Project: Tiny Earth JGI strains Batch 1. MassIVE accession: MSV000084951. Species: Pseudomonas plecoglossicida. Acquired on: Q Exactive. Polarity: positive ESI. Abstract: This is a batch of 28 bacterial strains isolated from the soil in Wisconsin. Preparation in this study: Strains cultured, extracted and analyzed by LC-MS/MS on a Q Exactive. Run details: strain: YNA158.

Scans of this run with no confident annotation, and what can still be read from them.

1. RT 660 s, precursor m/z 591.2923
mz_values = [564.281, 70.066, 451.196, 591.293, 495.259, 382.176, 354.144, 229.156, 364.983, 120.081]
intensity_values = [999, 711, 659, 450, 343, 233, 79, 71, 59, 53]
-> Mass differences fit HCN to 564.281. Low-mass fragments fit 120.081 C8H10N+.

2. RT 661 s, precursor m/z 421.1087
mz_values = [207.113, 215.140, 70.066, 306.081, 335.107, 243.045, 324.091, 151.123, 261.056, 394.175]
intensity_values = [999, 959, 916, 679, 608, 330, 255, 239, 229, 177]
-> Mass differences fit C3H2O3 to 335.107. Low-mass fragments fit 151.123 C9H15N2+.

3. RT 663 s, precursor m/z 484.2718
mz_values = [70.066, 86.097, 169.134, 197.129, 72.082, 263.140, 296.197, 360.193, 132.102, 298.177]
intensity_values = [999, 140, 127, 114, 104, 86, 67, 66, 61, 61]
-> Low-mass fragments fit 169.134 C9H17N2O+, 132.102 C6H14NO2+, 86.097 C5H12N+.
